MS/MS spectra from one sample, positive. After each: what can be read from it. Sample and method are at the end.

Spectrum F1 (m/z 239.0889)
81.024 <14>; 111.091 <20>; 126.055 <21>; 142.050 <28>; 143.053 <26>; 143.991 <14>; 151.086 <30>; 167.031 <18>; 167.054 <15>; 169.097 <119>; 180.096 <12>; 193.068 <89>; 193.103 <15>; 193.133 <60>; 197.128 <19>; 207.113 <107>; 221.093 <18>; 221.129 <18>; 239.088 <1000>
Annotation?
Best ion formula, uncertain: C10H16NaO5+. A better scan would help confirm this. RT 251 s.

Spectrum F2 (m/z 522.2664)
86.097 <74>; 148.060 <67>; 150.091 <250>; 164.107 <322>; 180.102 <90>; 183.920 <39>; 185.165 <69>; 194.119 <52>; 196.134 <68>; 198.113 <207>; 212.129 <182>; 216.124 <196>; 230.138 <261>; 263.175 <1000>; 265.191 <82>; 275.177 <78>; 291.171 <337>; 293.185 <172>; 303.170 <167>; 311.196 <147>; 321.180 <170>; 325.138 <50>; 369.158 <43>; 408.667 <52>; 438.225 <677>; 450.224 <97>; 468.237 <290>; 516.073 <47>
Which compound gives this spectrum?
Losses from the precursor: 3 H2O to 468.237. By mass alone: 86.097 C5H12N+. RT 252 s.

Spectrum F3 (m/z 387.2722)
118.086 <1000> <C5H12NO2+>; 211.145 <160> <C11H19N2O2+ (loss of C6H16N4O2)>; 224.175 <75> <C12H22N3O+ (loss of C5H13N3O3)>; 225.179 <166>; 253.166 <51> <C12H21N4O2+ (loss of C5H14N2O2)>; 270.192 <788> <C12H24N5O2+ (loss of C5H11NO2)>; 270.222 <25>; 369.131 <40>
Best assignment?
Best ion formula, uncertain: C17H35N6O4+. RT 253 s.

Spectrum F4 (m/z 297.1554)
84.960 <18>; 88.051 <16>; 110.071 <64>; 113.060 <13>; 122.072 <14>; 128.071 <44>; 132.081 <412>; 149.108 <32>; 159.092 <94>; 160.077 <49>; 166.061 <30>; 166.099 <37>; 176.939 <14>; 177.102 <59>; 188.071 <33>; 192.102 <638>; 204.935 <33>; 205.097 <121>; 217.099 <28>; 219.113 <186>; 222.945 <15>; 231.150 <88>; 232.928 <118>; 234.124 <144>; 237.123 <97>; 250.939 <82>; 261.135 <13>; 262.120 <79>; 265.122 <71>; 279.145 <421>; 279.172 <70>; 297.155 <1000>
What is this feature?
Tentative formulas, best first: C13H21N4O4+ 0.81. If right, neutral C13H20N4O4, [M+H]+. Assuming C13H21N4O4+: main product ions: 279.145 C13H19N4O3+, 262.120 C13H16N3O3+, 237.123 C12H17N2O3+, 234.124 C12H16N3O2+, 219.113 C12H15N2O2+, 217.099 C12H13N2O2+, 205.097 C11H13N2O2+, 192.102 C11H14NO2+, 188.071 C11H10NO2+, 177.102 C10H13N2O+, 166.061 C7H8N3O2+, 160.077 C10H10NO+, 159.092 C10H11N2+, 149.108 C9H13N2+, 132.081 C9H10N+, 128.071 C6H10NO2+, 110.071 C5H8N3+. Losses from the precursor: H2O to 279.145, H2O + NH3 to 262.120. RT 257 s.

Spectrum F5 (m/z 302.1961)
81.070 <66> <C6H9+>; 84.081 <44> <C5H10N+>; 102.091 <1000> <C5H12NO+>; 123.117 <267> <C9H15+ (loss of C6H13NO5)>; 128.107 <33>; 302.196 <682> <C15H28NO5+ (precursor)>
What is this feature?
[M+H]+ of C15H27NO5; best candidate, uncertain: CC1(C)CC(OC(=O)CCC(=O)O)CC(C)(C)N1CCO. RT 258 s.
Chance of each structure for C15H27NO5 [M+H]+: CC1(C)CC(OC(=O)CCC(=O)O)CC(C)(C)N1CCO 0.66; CC1(C)CC(O)CC(C)(C)N1CCOC(=O)CCC(=O)O 0.05; CCON1C(C)(C)CC(OC(=O)CCC(=O)O)CC1(C)C 0.04; CC(O)N1C(C)(C)CC(OC(=O)CCC(=O)O)CC1(C)C 0.03; none of these 0.22

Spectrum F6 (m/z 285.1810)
82.053 <21>; 83.061 <21>; 84.081 <21>; 99.044 <35>; 110.071 <359>; 120.081 <93> <C8H10N+ (loss of C6H15NO4)>; 124.112 <38>; 126.091 <73> <C7H12NO+ (loss of C7H13NO3)>; 139.086 <33>; 140.107 <109> <C8H14NO+ (loss of C6H11NO3)>; 142.123 <1000> <C8H16NO+ (loss of C6H9NO3)>; 166.061 <95>; 169.097 <61> <C8H13N2O2+ (loss of C6H12O2)>; 198.112 <21>; 212.118 <196>; 225.087 <37>; 237.124 <25>; 239.176 <21>; 253.118 <42>; 257.140 <114>; 267.098 <150>; 267.133 <39>; 268.108 <59>; 285.181 <266> <C14H25N2O4+ (precursor)>
Identity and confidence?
Best ion formula, uncertain: C14H25N2O4+. RT 258 s.

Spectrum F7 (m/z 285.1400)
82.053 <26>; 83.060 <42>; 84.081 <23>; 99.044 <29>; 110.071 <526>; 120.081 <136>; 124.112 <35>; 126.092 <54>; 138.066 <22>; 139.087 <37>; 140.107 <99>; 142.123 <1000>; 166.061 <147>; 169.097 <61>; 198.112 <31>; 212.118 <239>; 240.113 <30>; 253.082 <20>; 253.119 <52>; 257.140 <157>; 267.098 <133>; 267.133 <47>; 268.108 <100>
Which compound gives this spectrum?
Tentative formulas, best first: C12H21N4O2S+ 0.18. By mass alone: 120.081 C8H10N+. RT 259 s.

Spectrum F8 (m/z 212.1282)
84.045 <16>; 88.953 <46>; 95.050 <14>; 96.044 <14>; 98.060 <272> <C5H8NO+ (loss of C6H10O2)>; 100.076 <75> <C5H10NO+ (loss of C6H8O2)>; 110.060 <43> <C6H8NO+ (loss of C5H10O2)>; 124.076 <80> <C7H10NO+ (loss of C4H8O2)>; 126.055 <18>; 136.095 <42>; 138.055 <17>; 138.091 <637> <C8H12NO+ (loss of C3H6O2)>; 142.050 <48> <C6H8NO3+ (loss of C5H10)>; 144.066 <91> <C6H10NO3+ (loss of C5H8)>; 147.969 <14>; 148.095 <20>; 150.056 <19>; 152.071 <43> <C8H10NO2+ (loss of C3H8O)>; 154.086 <48> <C8H12NO2+ (loss of C3H6O)>; 154.106 <15>; 156.065 <66> <C7H10NO3+ (loss of C4H8)>; 163.087 <70>; 164.090 <437>; 166.086 <438> <C9H12NO2+ (loss of C2H6O)>; 166.123 <52> <C10H16NO+ (loss of CH2O2)>; 168.066 <21>; 170.081 <100> <C8H12NO3+ (loss of C3H6)>; 176.071 <19>; 176.090 <38>; 177.091 <17>; 180.065 <14>; 184.097 <560> <C9H14NO3+ (loss of C2H4)>; 194.081 <127>; 194.100 <304>; 194.118 <157> <C11H16NO2+ (loss of H2O)>; 212.128 <1000> <C11H18NO3+ (precursor)>
Identity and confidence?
Ion C11H18NO3+, likely [M+H]+ of C11H17NO3; structure open. RT 261 s.

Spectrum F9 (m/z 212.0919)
88.953 <50>; 96.044 <22>; 98.060 <319> <C5H8NO+ (loss of C5H6O3)>; 100.076 <133> <C5H10NO+ (loss of C5H4O3)>; 110.060 <27>; 110.096 <26>; 124.076 <50> <C7H10NO+ (loss of C3H4O3)>; 126.055 <22>; 136.095 <25>; 138.091 <1000> <C8H12NO+ (loss of C2H2O3)>; 142.050 <43> <C6H8NO3+ (loss of C4H6O)>; 144.066 <115> <C6H10NO3+ (loss of C4H4O)>; 152.070 <73> <C8H10NO2+ (loss of C2H4O2)>; 154.087 <62> <C8H12NO2+ (loss of C2H2O2)>; 156.065 <98> <C7H10NO3+ (loss of C3H4O)>; 163.087 <25>; 164.090 <397>; 166.086 <694> <C9H12NO2+ (loss of CH2O2)>; 166.123 <20>; 170.082 <173> <C8H12NO3+ (loss of C2H2O)>; 180.066 <51> <C9H10NO3+ (loss of CH4O)>; 184.097 <935> <C9H14NO3+ (loss of CO)>; 194.081 <142> <C10H12NO3+ (loss of H2O)>; 194.100 <250>; 194.118 <228>; 212.094 <311> <C10H14NO4+ (precursor)>
Annotation?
Ion C10H14NO4+, likely [M+H]+ of C10H13NO4; structure open. RT 262 s.

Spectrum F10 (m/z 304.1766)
91.054 <21>; 98.060 <76> <C5H8NO+>; 120.081 <46> <C8H10N+ (loss of C7H12N4O2)>; 172.112 <20>; 175.087 <31>; 200.107 <47> <C13H14NO+ (loss of C2H8N4O)>; 216.150 <27>; 217.134 <274> <C13H17N2O+ (loss of C2H5N3O)>; 244.144 <59> <C14H18N3O+ (loss of CH4N2O)>; 245.129 <937> <C14H17N2O2+ (loss of CH5N3)>; 287.150 <159> <C15H19N4O2+ (loss of NH3)>; 304.176 <1000> <C15H22N5O2+ (precursor)>
Annotation?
Likely N=C(N)NCCCC1NC(=O)C(Cc2ccccc2)NC1=O or a close isomer (C15H21N5O2, [M+H]+). Likely class: Carboxylic acids and derivatives. RT 263 s.
Chance of each structure for C15H21N5O2 [M+H]+: N=C(N)NCCCC1NC(=O)C(Cc2ccccc2)NC1=O 0.75; none of these 0.25

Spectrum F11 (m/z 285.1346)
82.053 <24>; 83.061 <40> <C4H7N2+>; 84.081 <43> <C5H10N+>; 110.071 <475> <C5H8N3+ (loss of C10H9NO2)>; 120.081 <127> <C8H10N+ (loss of C7H7N3O2)>; 126.091 <69> <C7H12NO+ (loss of C8H5N3O)>; 128.107 <14>; 138.066 <20> <C6H8N3O+ (loss of C9H9NO)>; 142.123 <25>; 166.061 <123> <C7H8N3O2+ (loss of C8H9N)>; 197.165 <33>; 212.118 <230> <C13H14N3+ (loss of C2H3NO2)>; 224.119 <14>; 240.113 <20> <C14H14N3O+ (loss of CH3NO)>; 257.140 <140> <C14H17N4O+ (loss of CO)>; 267.098 <36>; 268.108 <84> <C15H14N3O2+ (loss of NH3)>; 285.134 <1000> <C15H17N4O2+ (precursor)>
Annotation?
Likely CYCLO(-HIS-PHE), O=C1NC(Cc2cnc[nH]2)C(=O)NC1Cc1ccccc1 or a close isomer (C15H16N4O2, [M+H]+). Likely class: Carboxylic acids and derivatives. RT 264 s.
Chance of each structure: CYCLO(-HIS-PHE), O=C1NC(Cc2cnc[nH]2)C(=O)NC1Cc1ccccc1 as [M+H]+ 0.70; Phe-his, NC(Cc1ccccc1)C(=O)NC(Cc1cnc[nH]1)C(=O)O as [M+H-H2O]+ 0.09; none of these 0.21

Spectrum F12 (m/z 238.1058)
84.112 <13>; 96.045 <12> <C5H6NO+ (loss of C5H11NaO3)>; 108.042 <13> <C4H7NNaO+ (loss of C6H10O3)>; 112.040 <18> <C5H6NO2+ (loss of C5H11NaO2)>; 122.060 <24> <C7H8NO+ (loss of C3H9NaO3)>; 123.092 <15>; 124.040 <101> <C6H6NO2+ (loss of C4H11NaO2)>; 127.039 <24> <C6H7O3+ (loss of C4H10NNaO)>; 132.081 <15> <C9H10N+ (loss of CH7NaO4)>; 141.055 <14> <C7H9O3+ (loss of C3H8NNaO)>; 146.060 <14> <C9H8NO+ (loss of CH9NaO3)>; 166.048 <18> <C6H9NNaO3+ (loss of C4H8O)>; 167.055 <27>; 167.189 <12>; 178.086 <19> <C10H12NO2+ (loss of H5NaO2)>; 192.102 <107>; 192.128 <20>; 195.050 <18>; 203.091 <16>; 210.160 <24>; 220.096 <30> <C10H15NNaO3+ (loss of H2O)>; 238.106 <1000> <C10H17NNaO4+ (precursor)>
Which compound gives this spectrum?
Ion C10H17NNaO4+, likely [M+Na]+ of C10H17NO4; structure open. Another ion of the same compound would help confirm this. RT 265 s.

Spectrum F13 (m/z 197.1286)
83.061 <25> <C4H7N2+ (loss of C6H10O2)>; 84.045 <25> <C4H6NO+ (loss of C6H11NO)>; 86.097 <18> <C5H12N+ (loss of C5H5NO2)>; 87.044 <16> <C4H7O2+ (loss of C6H10N2)>; 97.076 <205> <C5H9N2+ (loss of C5H8O2)>; 109.076 <5>; 122.084 <10>; 123.055 <7>; 123.063 <5>; 123.092 <26> <C7H11N2+ (loss of C3H6O2)>; 129.066 <10> <C5H9N2O2+ (loss of C5H8)>; 136.076 <209> <C8H10NO+ (loss of C2H7NO)>; 137.060 <17> <C8H9O2+ (loss of C2H8N2)>; 137.071 <26> <C7H9N2O+ (loss of C3H8O)>; 138.063 <35>; 151.087 <90> <C8H11N2O+ (loss of C2H6O)>; 151.123 <5>; 154.086 <53> <C8H12NO2+ (loss of C2H5N)>; 155.080 <6>; 162.055 <34>; 165.103 <5>; 179.082 <75>; 180.065 <19>; 197.128 <1000> <C10H17N2O2+ (precursor)>
What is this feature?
Best ion formula, uncertain: C10H17N2O2+. RT 265 s.
Chance of each structure: 4-amino-5-(cyclopentylamino)-5-oxopentanoic acid, NC(CCC(=O)O)C(=O)NC1CCCC1 as [M+H-H2O]+ 0.07; Fasoracetam, O=C1CCC(C(=O)N2CCCCC2)N1 as [M+H]+ 0.05; none of these 0.88

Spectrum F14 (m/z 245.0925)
86.060 <30>; 86.097 <223>; 91.054 <733> <C7H7+ (loss of C6H6N2O3)>; 113.079 <26>; 128.107 <161>; 130.065 <518> <C9H8N+ (loss of C4H5NO3)>; 147.092 <86> <C9H11N2+ (loss of C4H2O3)>; 157.076 <257> <C10H9N2+ (loss of C3H4O3)>; 158.060 <134> <C10H8NO+ (loss of C3H5NO2)>; 175.087 <740> <C10H11N2O+ (loss of C3H2O2)>; 177.049 <25>; 185.129 <100>; 198.112 <86>; 199.116 <786>; 203.081 <1000> <C11H11N2O2+ (loss of C2H2O)>; 227.139 <143>; 245.092 <411> <C13H13N2O3+ (precursor)>
What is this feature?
Ion C13H13N2O3+, likely [M+H]+ of C13H12N2O3; structure open. RT 266 s.
Chance of each structure for C13H12N2O3 [M+H]+: 1-acetyl-3-benzylidenepiperazine-2,5-dione, CC(=O)N1CC(=O)NC(=Cc2ccccc2)C1=O 0.48; none of these 0.52

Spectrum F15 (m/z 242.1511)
84.045 <280> <C4H6NO+ (loss of C7H14N2O2)>; 86.097 <604> <C5H12N+ (loss of C6H8N2O3)>; 112.076 <44> <C6H10NO+ (loss of C5H10N2O2)>; 129.066 <286> <C5H9N2O2+ (loss of C6H11NO)>; 141.066 <62> <C6H9N2O2+ (loss of C5H11NO)>; 154.086 <38>; 156.066 <30>; 157.069 <45>; 164.107 <21>; 169.134 <34>; 178.123 <59>; 182.081 <104> <C9H12NO3+ (loss of C2H8N2)>; 192.102 <27>; 197.129 <1000> <C10H17N2O2+ (loss of CH3NO)>; 210.076 <185>; 210.111 <43>; 225.124 <819> <C11H17N2O3+ (loss of NH3)>
What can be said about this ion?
Tentatively CC(C)CC1NC(=O)C(CCC(N)=O)NC1=O or a related isomer (C11H19N3O3, [M+H]+). Likely class: Carboxylic acids and derivatives. RT 268 s.
Chance of each structure for C11H19N3O3 [M+H]+: CC(C)CC1NC(=O)C(CCC(N)=O)NC1=O 0.62; 3-(5-butan-2-yl-3,6-dioxopiperazin-2-yl)propanamide, CCC(C)C1NC(=O)C(CCC(N)=O)NC1=O (in silico) 0.03; none of these 0.35

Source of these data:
Organism or sample type: Fusarium culmorum and Serratia plymuthica
Acquired on: Q-Exactive
Study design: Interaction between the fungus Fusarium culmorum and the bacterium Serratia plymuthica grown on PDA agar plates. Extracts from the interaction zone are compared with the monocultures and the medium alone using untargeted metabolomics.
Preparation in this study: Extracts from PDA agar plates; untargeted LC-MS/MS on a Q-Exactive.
Treatment: co-culture interaction zone
Medium: PDA agar
Study: Fusarium - Serratia Interaction
Tags: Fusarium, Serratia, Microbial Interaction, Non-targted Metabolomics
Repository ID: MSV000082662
